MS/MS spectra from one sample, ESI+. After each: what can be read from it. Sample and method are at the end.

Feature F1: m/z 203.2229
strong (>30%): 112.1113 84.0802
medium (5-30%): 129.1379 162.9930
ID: Likely Spermine, NCCCNCCCCNCCCN (C10H26N4, [M+H]+). Much of the strong signal is not assigned to this ion. RT 0.2 min.

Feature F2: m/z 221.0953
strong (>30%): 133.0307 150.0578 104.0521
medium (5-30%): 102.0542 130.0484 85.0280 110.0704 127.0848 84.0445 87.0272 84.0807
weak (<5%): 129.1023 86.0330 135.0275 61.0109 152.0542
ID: C8H17N2O3S+; most likely C8H16N2O3S as [M+H]+. No structure assigned. RT 0.4 min.
Peaks:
- 61.0109 C2H5S+
- 84.0445 C4H6NO+
- 84.0807 C5H10N+
- 85.0280 C4H5O2+
- 87.0272 C4H7S+
- 102.0542 C4H8NO2+
- 104.0521 C4H10NS+
- 150.0578 C5H12NO2S+
Structure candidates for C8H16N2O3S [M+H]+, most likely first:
- Alanyl-methionine, CSCCC(NC(=O)C(C)N)C(=O)O, p=0.27
- 2-(3-aminopropanoylamino)-4-methylsulfanylbutanoic acid, CSCCC(NC(=O)CCN)C(=O)O, p=0.19
- something else, p=0.54

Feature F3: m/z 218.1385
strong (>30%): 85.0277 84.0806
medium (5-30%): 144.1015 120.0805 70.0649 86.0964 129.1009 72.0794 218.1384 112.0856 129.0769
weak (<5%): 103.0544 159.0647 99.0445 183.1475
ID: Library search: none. No formula scored well. By mass alone: 86.0964 C5H12N+, 84.0806 C5H10N+, 70.0649 C4H8N+. RT 0.4 min.

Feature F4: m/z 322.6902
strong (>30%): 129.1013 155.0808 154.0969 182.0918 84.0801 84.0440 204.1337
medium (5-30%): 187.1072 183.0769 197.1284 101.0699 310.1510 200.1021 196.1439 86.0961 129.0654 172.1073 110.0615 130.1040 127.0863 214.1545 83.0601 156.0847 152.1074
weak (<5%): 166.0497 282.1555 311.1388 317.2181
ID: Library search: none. No formula scored well. By mass alone: 86.0961 C5H12N+, 84.0801 C5H10N+, 84.0440 C4H6NO+, 83.0601 C4H7N2+. RT 0.4 min.

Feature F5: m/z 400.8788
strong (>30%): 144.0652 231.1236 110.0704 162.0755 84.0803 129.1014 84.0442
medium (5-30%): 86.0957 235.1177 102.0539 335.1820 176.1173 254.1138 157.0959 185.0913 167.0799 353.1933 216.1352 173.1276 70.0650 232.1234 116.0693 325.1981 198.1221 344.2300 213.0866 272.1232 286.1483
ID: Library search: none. No formula scored well. By mass alone: 144.0652 C6H10NO3+, 86.0957 C5H12N+, 84.0803 C5H10N+, 84.0442 C4H6NO+, 70.0650 C4H8N+. RT 0.5 min.

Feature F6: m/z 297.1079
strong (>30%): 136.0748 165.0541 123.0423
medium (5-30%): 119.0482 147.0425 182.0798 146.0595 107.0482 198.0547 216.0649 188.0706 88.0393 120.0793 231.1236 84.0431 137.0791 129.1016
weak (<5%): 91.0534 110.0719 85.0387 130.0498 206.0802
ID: The ion is C13H17N2O6+. RT 0.5 min.

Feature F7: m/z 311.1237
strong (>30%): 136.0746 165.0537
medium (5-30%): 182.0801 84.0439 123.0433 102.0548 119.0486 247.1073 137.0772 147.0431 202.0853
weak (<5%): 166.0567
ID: Likely Glutamyltyrosine, NC(CCC(=O)NC(Cc1ccc(O)cc1)C(=O)O)C(=O)O (C14H18N2O6, [M+H]+). RT 0.5 min.

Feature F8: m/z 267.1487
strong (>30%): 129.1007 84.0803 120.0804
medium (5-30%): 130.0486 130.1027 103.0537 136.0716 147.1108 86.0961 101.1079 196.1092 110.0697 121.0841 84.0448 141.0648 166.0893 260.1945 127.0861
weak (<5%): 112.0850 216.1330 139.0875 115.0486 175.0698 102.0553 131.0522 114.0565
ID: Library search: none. No formula scored well. By mass alone: 101.1079 C5H13N2+, 86.0961 C5H12N+, 84.0803 C5H10N+, 84.0448 C4H6NO+. RT 0.5 min.

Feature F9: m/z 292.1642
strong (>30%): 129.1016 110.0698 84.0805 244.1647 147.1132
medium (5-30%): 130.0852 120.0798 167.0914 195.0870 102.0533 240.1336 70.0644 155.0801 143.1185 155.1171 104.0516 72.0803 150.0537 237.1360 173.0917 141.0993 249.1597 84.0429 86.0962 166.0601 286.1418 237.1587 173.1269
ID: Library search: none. No formula scored well. By mass alone: 86.0962 C5H12N+, 84.0805 C5H10N+, 72.0803 C4H10N+, 70.0644 C4H8N+. RT 0.5 min.

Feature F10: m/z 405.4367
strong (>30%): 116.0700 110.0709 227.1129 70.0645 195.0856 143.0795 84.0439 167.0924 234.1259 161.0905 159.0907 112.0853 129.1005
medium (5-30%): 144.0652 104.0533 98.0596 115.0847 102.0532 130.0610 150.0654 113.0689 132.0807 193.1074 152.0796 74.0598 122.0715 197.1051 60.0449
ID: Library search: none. No formula scored well. By mass alone: 132.0807 C9H10N+, 116.0700 C5H10NO2+, 110.0709 C5H8N3+, 84.0439 C4H6NO+, 74.0598 C3H8NO+, 70.0645 C4H8N+, 60.0449 C2H6NO+. RT 0.6 min.

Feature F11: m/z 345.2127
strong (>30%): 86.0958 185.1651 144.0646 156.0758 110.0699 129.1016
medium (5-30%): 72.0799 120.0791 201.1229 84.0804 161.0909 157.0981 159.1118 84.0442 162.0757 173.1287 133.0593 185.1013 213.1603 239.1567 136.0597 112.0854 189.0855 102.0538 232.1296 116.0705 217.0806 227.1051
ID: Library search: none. No formula scored well. By mass alone: 116.0705 C5H10NO2+, 86.0958 C5H12N+, 84.0804 C5H10N+, 84.0442 C4H6NO+, 72.0799 C4H10N+. RT 0.6 min.

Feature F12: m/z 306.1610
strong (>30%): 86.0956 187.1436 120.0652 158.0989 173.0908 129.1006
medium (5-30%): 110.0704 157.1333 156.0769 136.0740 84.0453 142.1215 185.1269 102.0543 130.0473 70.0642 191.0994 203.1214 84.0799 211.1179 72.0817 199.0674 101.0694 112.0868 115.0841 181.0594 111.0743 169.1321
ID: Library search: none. No formula scored well. By mass alone: 112.0868 C5H10N3+, 102.0543 C4H8NO2+, 86.0956 C5H12N+, 84.0799 C5H10N+, 84.0453 C4H6NO+, 72.0817 C4H10N+, 70.0642 C4H8N+. RT 0.6 min.

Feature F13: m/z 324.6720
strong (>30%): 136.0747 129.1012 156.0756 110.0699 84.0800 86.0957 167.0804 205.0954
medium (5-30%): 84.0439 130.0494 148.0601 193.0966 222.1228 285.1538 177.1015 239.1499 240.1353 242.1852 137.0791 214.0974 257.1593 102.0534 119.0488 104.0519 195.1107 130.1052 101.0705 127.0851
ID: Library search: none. No formula scored well. By mass alone: 101.0705 C4H9N2O+, 86.0957 C5H12N+, 84.0800 C5H10N+, 84.0439 C4H6NO+. RT 0.6 min.

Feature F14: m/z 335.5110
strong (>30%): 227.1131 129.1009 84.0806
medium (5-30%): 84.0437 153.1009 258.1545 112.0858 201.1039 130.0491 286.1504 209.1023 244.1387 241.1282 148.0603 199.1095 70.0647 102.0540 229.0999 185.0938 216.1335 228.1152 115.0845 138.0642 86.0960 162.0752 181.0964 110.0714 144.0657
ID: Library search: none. No formula scored well. By mass alone: 86.0960 C5H12N+, 84.0806 C5H10N+, 70.0647 C4H8N+. RT 0.6 min.

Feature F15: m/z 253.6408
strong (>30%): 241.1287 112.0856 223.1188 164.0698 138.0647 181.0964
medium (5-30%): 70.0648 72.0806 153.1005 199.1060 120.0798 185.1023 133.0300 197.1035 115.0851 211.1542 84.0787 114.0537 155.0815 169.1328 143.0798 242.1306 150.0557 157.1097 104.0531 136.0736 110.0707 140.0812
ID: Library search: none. No formula scored well. RT 0.6 min.

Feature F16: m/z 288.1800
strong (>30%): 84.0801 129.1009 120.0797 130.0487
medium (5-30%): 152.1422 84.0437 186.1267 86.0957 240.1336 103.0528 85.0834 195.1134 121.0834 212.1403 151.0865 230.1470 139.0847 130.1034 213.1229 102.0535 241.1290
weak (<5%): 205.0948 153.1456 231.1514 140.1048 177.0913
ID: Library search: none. No formula scored well. By mass alone: 86.0957 C5H12N+, 84.0801 C5H10N+. RT 0.7 min.

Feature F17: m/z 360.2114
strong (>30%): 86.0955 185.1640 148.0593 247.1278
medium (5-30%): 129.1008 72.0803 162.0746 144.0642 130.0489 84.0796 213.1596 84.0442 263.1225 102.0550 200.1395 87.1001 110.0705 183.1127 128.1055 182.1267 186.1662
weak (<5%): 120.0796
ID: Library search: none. No formula scored well. By mass alone: 102.0550 C4H8NO2+, 84.0442 C4H6NO+, 72.0803 C4H10N+. RT 0.7 min.

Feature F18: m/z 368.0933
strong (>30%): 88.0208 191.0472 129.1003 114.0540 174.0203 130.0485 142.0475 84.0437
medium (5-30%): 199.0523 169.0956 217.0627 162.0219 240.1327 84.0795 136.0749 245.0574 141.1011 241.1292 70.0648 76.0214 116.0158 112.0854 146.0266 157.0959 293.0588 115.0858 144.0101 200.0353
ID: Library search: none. No formula scored well. By mass alone: 115.0858 C5H11N2O+, 70.0648 C4H8N+. RT 0.7 min.

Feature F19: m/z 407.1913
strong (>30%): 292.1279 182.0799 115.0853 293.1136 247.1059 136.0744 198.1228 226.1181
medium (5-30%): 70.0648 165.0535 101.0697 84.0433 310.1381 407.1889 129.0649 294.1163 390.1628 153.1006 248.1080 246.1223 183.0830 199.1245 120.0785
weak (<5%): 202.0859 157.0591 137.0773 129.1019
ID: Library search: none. No formula scored well. By mass alone: 70.0648 C4H8N+. RT 0.7 min.

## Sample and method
Source: Mus musculus
Mass spectrometer: impact
Study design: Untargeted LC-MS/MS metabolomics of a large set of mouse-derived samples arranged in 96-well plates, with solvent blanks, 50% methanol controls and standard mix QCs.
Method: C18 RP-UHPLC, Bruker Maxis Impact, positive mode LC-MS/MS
Tags: GNPS, Metabolomics, mus musculus
